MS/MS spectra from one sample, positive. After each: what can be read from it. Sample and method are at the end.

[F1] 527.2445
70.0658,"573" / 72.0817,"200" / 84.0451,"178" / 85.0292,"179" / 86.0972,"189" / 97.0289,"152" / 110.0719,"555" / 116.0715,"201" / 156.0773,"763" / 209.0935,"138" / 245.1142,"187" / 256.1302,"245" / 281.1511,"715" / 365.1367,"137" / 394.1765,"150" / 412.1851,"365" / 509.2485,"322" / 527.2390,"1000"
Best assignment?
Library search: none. No formula scored well. Low-mass fragments fit 156.0773 C6H10N3O2+, 116.0715 C5H10NO2+, 110.0719 C5H8N3+, 97.0289 C5H5O2+, 86.0972 C5H12N+, 85.0292 C4H5O2+, 84.0451 C4H6NO+, 70.0658 C4H8N+. Eluted at 5.5 min.

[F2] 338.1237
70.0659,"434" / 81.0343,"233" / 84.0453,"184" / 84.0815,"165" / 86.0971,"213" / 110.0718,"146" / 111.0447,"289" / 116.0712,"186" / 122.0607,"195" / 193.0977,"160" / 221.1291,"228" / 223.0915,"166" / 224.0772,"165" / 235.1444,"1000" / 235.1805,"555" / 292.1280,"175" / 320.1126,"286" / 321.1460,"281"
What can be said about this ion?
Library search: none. No formula scored well. Low-mass fragments fit 122.0607 C7H8NO+, 116.0712 C5H10NO2+, 111.0447 C6H7O2+, 110.0718 C5H8N3+, 86.0971 C5H12N+, 84.0815 C5H10N+, 84.0453 C4H6NO+, 81.0343 C5H5O+, 70.0659 C4H8N+. Eluted at 5.5 min.

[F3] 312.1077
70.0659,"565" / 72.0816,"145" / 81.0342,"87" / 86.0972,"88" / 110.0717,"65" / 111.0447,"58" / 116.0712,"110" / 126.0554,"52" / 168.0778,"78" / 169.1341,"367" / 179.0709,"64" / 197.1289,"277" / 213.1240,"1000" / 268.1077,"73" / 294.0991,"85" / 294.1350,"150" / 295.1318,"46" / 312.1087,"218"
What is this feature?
Ion formula C14H18NO7+; adduct and structure open. This ion alone may not settle the call. Much of the strong signal is not assigned to this ion. Eluted at 5.5 min.

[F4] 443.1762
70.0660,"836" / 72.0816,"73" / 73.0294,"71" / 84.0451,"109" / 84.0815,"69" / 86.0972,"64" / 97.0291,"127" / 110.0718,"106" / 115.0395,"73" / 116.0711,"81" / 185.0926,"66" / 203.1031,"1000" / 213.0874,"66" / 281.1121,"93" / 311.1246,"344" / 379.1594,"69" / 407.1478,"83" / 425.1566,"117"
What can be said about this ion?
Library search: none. No formula scored well. Low-mass fragments fit 116.0711 C5H10NO2+, 115.0395 C5H7O3+, 110.0718 C5H8N3+, 97.0291 C5H5O2+, 86.0972 C5H12N+, 84.0815 C5H10N+, 84.0451 C4H6NO+, 72.0816 C4H10N+, 70.0660 C4H8N+. Eluted at 5.5 min.

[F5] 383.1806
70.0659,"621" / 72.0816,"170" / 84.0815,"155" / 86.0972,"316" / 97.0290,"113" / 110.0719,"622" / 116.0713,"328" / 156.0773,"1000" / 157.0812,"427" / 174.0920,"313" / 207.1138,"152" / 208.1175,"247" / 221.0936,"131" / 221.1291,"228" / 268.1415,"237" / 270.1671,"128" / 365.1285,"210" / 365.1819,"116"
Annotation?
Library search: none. No formula scored well. Losses from the precursor: C6H10O5 to 221.1291. Low-mass fragments fit 156.0773 C6H10N3O2+, 116.0713 C5H10NO2+, 110.0719 C5H8N3+, 97.0290 C5H5O2+, 86.0972 C5H12N+, 84.0815 C5H10N+, 72.0816 C4H10N+, 70.0659 C4H8N+. Eluted at 5.5 min.

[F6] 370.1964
70.0660,"612" C4H8N+ / 72.0817,"209" C4H10N+ / 81.0344,"181" C5H5O+ / 84.0454,"181" C4H6NO+ / 86.0972,"273" C5H12N+ / 97.0291,"179" C5H5O2+ / 116.0712,"259" C5H10NO2+ / 126.0919,"185" C7H12NO+ / 167.0707,"330" C9H11O3+ / 209.0935,"206" C10H13N2O3+ / 223.1082,"397" C11H15N2O3+ / 227.1033,"190" C10H15N2O4+ / 227.1396,"1000" C11H19N2O3+ / 255.1349,"364" C12H19N2O4+ / 334.1374,"207" / 352.1173,"231" / 352.1476,"377" / 353.1346,"398"
What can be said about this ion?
Ion formula probably C17H28N3O6+. Eluted at 5.5 min.

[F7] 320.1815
70.0659,"105" C4H8N+ / 86.0972,"679" C5H12N+ / 120.0661,"80" C4H10NO3+ / 140.0348,"90" C6H6NO3+ / 144.1024,"160" C7H14NO2+ / 145.1058,"151" / 153.0551,"96" C8H9O3+ / 166.0504,"1000" C8H8NO3+ / 167.0582,"258" C8H9NO3+• / 171.0769,"110" C7H11N2O3+ / 173.1291,"323" C8H17N2O2+ / 176.0713,"228" C10H10NO2+ / 178.0867,"155" C10H12NO2+ / 189.0874,"113" C7H13N2O4+ / 194.0815,"167" C10H12NO3+ / 201.1238,"93" C9H17N2O3+ / 207.0983,"150" C7H15N2O5+ / 302.1020,"317"
What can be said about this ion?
Ion formula probably C13H26N3O6+. This ion alone may not settle the call. Eluted at 5.5 min.

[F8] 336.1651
70.0660,"590" C4H8N+ / 81.0342,"273" C5H5O+ / 86.0972,"844" C5H12N+ / 96.0451,"432" C5H6NO+ / 116.0712,"384" C5H10NO2+ / 132.1024,"489" C6H14NO2+ / 144.1026,"320" C7H14NO2+ / 194.1182,"234" C11H16NO2+ / 210.1130,"906" C11H16NO3+ / 212.1287,"354" C11H18NO3+ / 222.0884,"480" / 240.1235,"333" C12H18NO4+ / 246.0769,"704" / 272.1502,"844" C13H22NO5+ / 290.1610,"295" C13H24NO6+ / 300.1459,"294" C14H22NO6+ / 318.1004,"359" / 318.1535,"1000"
Identity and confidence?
Likely formula C14H25NO8 ([M+H]+, ion C14H26NO8+). Eluted at 5.5 min.

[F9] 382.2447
70.0660,"104" C4H8N+ / 86.0972,"192" C5H12N+ / 110.0719,"228" C5H8N3+ / 130.0867,"59" C6H12NO2+ / 136.0398,"127" C7H6NO2+ / 156.0773,"1000" C6H10N3O2+ / 195.1133,"43" C10H15N2O2+ / 199.1813,"100" C11H23N2O+ / 207.1135,"337" C11H15N2O2+ / 232.1552,"51" C11H22NO4+ / 235.1444,"79" C13H19N2O2+ / 238.0940,"54" C9H12N5O3+ / 251.1518,"36" / 253.1181,"123" C10H15N5O3+• / 269.1617,"162" C12H21N4O3+ / 287.1245,"81" / 364.1552,"59" / 364.1989,"44"
What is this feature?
Tentatively CCC(C)C(NC(=O)C(Cc1cnc[nH]1)NC(=O)C(N)CC(C)C)C(=O)O or a related isomer (C18H31N5O4, [M+H]+). Eluted at 5.5 min.

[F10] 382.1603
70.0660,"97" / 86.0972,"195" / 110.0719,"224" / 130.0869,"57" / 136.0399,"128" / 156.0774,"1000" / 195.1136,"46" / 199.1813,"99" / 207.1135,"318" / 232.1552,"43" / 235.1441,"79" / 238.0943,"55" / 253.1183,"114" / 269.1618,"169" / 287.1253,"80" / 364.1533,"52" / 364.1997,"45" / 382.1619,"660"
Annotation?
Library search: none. No formula scored well. Losses from the precursor: C5H7NO3 to 253.1183. Low-mass fragments fit 156.0774 C6H10N3O2+, 130.0869 C6H12NO2+, 110.0719 C5H8N3+, 86.0972 C5H12N+, 70.0660 C4H8N+. Eluted at 5.5 min.

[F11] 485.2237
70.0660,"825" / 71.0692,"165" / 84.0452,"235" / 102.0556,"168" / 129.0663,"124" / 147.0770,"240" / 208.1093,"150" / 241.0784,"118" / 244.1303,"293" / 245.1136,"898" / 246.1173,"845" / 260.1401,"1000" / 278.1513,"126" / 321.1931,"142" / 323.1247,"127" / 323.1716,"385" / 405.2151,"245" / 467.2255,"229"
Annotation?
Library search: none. No formula scored well. Losses from the precursor: C6H10O5 to 323.1716. Low-mass fragments fit 147.0770 C5H11N2O3+, 129.0663 C5H9N2O2+, 102.0556 C4H8NO2+, 84.0452 C4H6NO+, 70.0660 C4H8N+. Eluted at 5.5 min.

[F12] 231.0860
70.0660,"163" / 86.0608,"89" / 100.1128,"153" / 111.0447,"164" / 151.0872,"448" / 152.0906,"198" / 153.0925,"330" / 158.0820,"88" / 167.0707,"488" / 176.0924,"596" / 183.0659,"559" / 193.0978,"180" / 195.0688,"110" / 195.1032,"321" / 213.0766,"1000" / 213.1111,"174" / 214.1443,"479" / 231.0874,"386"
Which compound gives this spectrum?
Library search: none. No formula scored well. Losses from the precursor: H2O to 213.0766, CH2O2 + H2O to 167.0707. Low-mass fragments fit 158.0820 C7H12NO3+, 151.0872 C8H11N2O+, 111.0447 C6H7O2+, 86.0608 C4H8NO+, 70.0660 C4H8N+. Eluted at 5.5 min.

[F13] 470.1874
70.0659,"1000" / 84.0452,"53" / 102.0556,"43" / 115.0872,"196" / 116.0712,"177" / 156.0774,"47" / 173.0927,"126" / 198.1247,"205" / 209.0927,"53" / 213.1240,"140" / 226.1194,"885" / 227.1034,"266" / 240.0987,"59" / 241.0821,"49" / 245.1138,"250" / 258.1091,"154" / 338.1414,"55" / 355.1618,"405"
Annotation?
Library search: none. Candidate ion formulas, none certain: C19H28N5O9+ (97% of fragment height). Low-mass fragments fit 173.0927 C7H13N2O3+, 116.0712 C5H10NO2+, 115.0872 C5H11N2O+, 84.0452 C4H6NO+, 70.0659 C4H8N+. Eluted at 5.5 min.

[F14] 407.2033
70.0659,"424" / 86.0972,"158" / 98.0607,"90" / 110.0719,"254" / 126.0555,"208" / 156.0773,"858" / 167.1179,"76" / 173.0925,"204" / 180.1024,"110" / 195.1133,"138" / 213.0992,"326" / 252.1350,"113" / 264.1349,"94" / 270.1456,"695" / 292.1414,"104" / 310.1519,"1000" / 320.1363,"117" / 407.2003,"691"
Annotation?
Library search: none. Candidate ion formulas, none certain: C18H27N6O5+ (94% of fragment height). Low-mass fragments fit 173.0925 C7H13N2O3+, 156.0773 C6H10N3O2+, 126.0555 C6H8NO2+, 110.0719 C5H8N3+, 98.0607 C5H8NO+, 86.0972 C5H12N+, 70.0659 C4H8N+. Eluted at 5.5 min.

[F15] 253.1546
69.0343,"69" C4H5O+ / 70.0659,"99" C4H8N+ / 86.0608,"53" C4H8NO+ / 88.0764,"282" C4H10NO+ / 98.0607,"55" C5H8NO+ / 110.0719,"51" / 113.0603,"86" C6H9O2+ / 125.0602,"170" C7H9O2+ / 151.1234,"67" C9H15N2+ / 156.0773,"61" / 166.0868,"162" C9H12NO2+ / 167.0708,"111" C9H11O3+ / 176.1077,"110" C11H14NO+ / 218.1181,"61" C13H16NO2+ / 235.1109,"70" / 236.0925,"54" / 236.1283,"75" C13H18NO3+ / 253.1546,"1000" precursor
Identity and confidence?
Ion formula C13H21N2O3+; adduct and structure open. A better scan would help confirm this. Eluted at 5.5 min.

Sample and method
Source given for the study: cereal vinegar sediment (food)
Instrument: Q Exactive HF-X
Run details: method: positive mode, HSS T3, Q Exactive HF-X; material: cereal vinegar sediment; extract: 80% methanol
Study: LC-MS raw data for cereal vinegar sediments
Tags: cereal vinegar sediment, LC-MS
